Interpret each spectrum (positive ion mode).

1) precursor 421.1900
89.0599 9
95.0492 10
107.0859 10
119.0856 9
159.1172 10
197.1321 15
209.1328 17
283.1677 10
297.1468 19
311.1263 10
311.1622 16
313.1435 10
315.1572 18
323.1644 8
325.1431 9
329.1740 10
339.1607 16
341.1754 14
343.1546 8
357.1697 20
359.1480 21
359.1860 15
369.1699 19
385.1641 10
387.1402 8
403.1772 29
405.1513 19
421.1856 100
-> Small ions: 159.1172 C12H15+, 119.0856 C9H11+, 107.0859 C8H11+, 89.0599 C4H9O2+. Possible markers: 89.0599 (polyethylene glycol unit). No formula scored well. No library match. Eluted at 356 s.

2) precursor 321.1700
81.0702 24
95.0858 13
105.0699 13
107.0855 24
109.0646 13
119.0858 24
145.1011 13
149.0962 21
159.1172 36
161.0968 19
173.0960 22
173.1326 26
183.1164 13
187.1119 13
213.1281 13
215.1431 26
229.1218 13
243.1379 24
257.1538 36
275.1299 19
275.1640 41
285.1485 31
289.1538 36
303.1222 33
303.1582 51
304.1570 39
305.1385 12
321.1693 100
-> Precursor loses 2 H2O to 285.1485, CH2O2 to 275.1640, CH2O2 + H2O to 257.1538, C6H10O5 to 159.1172. C18H25O5+; most likely C18H24O5 as [M+H]+. No structure assigned. Eluted at 349 s.

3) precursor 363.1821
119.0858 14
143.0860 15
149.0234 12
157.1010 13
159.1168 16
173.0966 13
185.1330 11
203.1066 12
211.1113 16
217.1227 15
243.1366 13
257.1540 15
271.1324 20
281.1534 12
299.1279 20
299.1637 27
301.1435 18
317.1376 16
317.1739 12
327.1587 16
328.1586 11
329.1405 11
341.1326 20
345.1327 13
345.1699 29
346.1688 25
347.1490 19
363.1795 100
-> Best ion formula, uncertain: C20H27O6+. Eluted at 353 s.

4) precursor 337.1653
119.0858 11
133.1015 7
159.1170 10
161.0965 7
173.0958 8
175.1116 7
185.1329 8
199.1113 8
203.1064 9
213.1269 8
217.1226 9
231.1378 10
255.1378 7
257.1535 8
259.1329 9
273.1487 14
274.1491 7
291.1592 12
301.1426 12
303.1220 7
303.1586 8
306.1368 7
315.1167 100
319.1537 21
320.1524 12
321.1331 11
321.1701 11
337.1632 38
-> Precursor loses H2O to 319.1537, CH2O2 to 291.1592, CH2O2 + H2O to 273.1487. C18H25O6+; most likely C18H24O6 as [M+H]+. No structure assigned. Eluted at 353 s.

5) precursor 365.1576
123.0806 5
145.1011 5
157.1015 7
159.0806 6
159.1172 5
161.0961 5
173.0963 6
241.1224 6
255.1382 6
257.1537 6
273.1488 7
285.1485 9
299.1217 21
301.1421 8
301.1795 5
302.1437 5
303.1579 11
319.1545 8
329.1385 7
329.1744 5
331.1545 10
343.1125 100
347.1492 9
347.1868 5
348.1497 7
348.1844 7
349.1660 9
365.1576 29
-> C19H25O7+; most likely C19H24O7 as [M+H]+. No structure assigned. Much of the strong signal is not assigned to this ion. Eluted at 351 s.

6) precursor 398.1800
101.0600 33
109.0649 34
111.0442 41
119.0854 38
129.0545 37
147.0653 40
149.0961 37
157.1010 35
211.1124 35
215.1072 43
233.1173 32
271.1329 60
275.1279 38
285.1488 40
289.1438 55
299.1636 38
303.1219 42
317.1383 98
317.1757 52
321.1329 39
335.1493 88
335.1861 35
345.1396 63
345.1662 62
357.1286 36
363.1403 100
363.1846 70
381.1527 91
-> Precursor loses NH3 to 381.1527. Ion formula C19H28NO8+; adduct and structure open. Eluted at 352 s.

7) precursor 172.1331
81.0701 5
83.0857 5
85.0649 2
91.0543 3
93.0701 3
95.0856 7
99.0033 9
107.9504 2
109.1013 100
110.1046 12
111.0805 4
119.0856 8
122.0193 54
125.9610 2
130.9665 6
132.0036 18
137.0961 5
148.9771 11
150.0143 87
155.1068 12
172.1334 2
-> Precursor loses NH3 to 155.1068. C9H18NO2+; most likely C9H14O2 as [M+NH4]+. No structure assigned. Much of the strong signal is not assigned to this ion. Eluted at 345 s.

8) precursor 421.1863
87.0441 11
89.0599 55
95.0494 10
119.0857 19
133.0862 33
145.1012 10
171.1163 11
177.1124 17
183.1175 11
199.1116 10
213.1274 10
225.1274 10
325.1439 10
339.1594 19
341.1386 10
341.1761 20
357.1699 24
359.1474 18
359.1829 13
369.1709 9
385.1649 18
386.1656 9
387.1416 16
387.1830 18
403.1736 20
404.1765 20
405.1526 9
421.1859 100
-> Precursor loses 2 H2O to 385.1649, CH2O2 + H2O to 357.1699. Best ion formula, uncertain: C22H29O8+. Eluted at 349 s.

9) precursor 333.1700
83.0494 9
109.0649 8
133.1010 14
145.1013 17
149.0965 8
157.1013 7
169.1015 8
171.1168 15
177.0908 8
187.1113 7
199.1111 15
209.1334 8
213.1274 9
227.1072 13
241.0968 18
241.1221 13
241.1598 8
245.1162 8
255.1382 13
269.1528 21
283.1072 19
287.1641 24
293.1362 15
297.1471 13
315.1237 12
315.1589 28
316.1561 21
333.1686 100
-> Precursor loses H2O to 315.1589, CH2O2 to 287.1641, CH2O2 + H2O to 269.1528, C6H10O5 to 171.1168. C19H25O5+; most likely C19H24O5 as [M+H]+. No structure assigned. Eluted at 352 s.

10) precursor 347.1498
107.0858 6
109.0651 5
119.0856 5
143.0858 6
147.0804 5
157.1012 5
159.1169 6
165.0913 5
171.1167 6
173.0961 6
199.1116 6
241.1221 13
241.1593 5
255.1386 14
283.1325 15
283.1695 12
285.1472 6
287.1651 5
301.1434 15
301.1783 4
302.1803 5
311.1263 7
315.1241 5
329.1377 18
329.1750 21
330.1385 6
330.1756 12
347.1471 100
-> Precursor loses CH4O to 315.1241, CH2O2 to 301.1434, CH2O2 + H2O to 283.1325, C6H8O6 to 171.1167. C19H23O6+; most likely C19H22O6 as [M+H]+. No structure assigned. Eluted at 355 s.

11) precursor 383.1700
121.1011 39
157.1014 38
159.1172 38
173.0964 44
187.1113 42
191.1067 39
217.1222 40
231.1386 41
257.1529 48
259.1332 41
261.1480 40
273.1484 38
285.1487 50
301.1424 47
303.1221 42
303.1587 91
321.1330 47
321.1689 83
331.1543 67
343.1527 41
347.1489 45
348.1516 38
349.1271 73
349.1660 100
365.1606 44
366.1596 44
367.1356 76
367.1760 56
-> Precursor loses H2O to 365.1606, 2 H2O to 347.1489. C19H27O8+; most likely C19H26O8 as [M+H]+. No structure assigned. Eluted at 350 s.

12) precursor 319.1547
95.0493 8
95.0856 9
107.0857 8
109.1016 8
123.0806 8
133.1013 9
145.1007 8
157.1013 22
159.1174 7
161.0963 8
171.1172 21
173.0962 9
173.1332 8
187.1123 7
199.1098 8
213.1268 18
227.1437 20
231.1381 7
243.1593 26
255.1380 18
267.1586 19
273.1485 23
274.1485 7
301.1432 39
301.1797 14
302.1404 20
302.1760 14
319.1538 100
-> Precursor loses H2O to 301.1432, CH2O2 to 273.1485, CH2O2 + H2O to 255.1380, C6H10O5 to 157.1013. C18H23O5+; most likely C18H22O5 as [M+H]+. No structure assigned. Eluted at 354 s.

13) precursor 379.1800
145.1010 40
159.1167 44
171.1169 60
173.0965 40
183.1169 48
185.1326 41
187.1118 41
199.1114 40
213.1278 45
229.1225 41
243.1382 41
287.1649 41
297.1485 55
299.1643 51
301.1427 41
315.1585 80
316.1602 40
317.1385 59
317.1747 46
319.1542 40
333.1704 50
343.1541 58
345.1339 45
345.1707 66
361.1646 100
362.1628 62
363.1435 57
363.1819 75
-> Small ions: 171.1169 C13H15+, 159.1167 C12H15+, 145.1010 C11H13+. No formula scored well. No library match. Eluted at 352 s.

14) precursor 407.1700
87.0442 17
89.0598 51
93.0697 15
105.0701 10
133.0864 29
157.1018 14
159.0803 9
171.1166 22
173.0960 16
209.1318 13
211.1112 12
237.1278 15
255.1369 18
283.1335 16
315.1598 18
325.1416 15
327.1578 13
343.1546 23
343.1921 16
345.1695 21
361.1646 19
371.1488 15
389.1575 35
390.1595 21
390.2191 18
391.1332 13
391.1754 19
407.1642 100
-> Precursor loses 2 H2O to 371.1488, CH2O2 to 361.1646, CH2O2 + H2O to 343.1546. Small ions: 171.1166 C13H15+, 157.1018 C12H13+, 133.0864 C6H13O3+, 105.0701 C8H9+, 93.0697 C7H9+, 89.0598 C4H9O2+, 87.0442 C4H7O2+. Possible markers: 133.0864 (polyethylene glycol unit), 89.0598 (polyethylene glycol unit). Formula candidates: C21H27O8+ (score 0.87, explains 90%). If right, neutral C21H26O8, [M+H]+. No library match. Eluted at 350 s.

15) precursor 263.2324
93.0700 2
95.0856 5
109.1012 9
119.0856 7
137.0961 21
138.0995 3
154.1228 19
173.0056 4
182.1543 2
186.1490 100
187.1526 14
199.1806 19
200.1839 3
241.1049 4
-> Formula candidates: C13H31N2O3+ (score 0.13, explains 59%). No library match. Eluted at 347 s.

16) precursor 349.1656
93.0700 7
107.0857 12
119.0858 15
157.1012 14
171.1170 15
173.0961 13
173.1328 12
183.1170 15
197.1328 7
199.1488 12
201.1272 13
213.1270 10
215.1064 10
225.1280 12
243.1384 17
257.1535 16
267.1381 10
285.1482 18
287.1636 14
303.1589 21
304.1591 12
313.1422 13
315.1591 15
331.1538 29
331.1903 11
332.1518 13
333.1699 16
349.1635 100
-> Precursor loses H2O to 331.1538, CH2O2 to 303.1589, C6H8O6 to 173.1328. C19H25O6+; most likely C19H24O6 as [M+H]+. No structure assigned. Eluted at 354 s.

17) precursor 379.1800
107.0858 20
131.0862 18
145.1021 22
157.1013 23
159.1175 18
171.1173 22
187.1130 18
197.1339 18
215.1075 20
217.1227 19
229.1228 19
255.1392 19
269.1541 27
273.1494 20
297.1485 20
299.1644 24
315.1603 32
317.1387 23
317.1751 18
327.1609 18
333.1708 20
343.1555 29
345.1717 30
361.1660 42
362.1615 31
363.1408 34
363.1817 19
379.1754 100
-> Small ions: 171.1173 C13H15+, 159.1175 C12H15+, 157.1013 C12H13+, 145.1021 C11H13+, 131.0862 C10H11+, 107.0858 C8H11+. No formula scored well. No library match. Eluted at 346 s.

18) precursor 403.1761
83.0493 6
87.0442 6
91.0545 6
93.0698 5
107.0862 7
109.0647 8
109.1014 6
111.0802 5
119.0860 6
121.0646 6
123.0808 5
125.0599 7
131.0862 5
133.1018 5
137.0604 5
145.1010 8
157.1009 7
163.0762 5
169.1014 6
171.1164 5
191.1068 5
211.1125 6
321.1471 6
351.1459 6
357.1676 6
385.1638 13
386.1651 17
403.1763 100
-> Best ion formula, uncertain: C22H27O7+. Eluted at 349 s.

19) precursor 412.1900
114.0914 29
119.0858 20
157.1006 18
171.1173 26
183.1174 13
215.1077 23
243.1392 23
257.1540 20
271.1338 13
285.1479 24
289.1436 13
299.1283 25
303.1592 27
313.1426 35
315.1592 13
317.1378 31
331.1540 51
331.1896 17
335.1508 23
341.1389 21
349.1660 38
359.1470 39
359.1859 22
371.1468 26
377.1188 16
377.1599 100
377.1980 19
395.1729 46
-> Small ions: 171.1173 C13H15+, 157.1006 C12H13+, 119.0858 C9H11+. No formula scored well. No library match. Eluted at 356 s.

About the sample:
Source given for the study: environmental samples
Instrument: Q Exactive
Preparation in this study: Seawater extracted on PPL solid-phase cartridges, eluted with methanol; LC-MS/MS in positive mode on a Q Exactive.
This injection: extract: PPL solid-phase extraction; material: seawater dissolved organic matter; method: positive mode
Project: Marine DOM Hawaii K-Bay Survey
Repository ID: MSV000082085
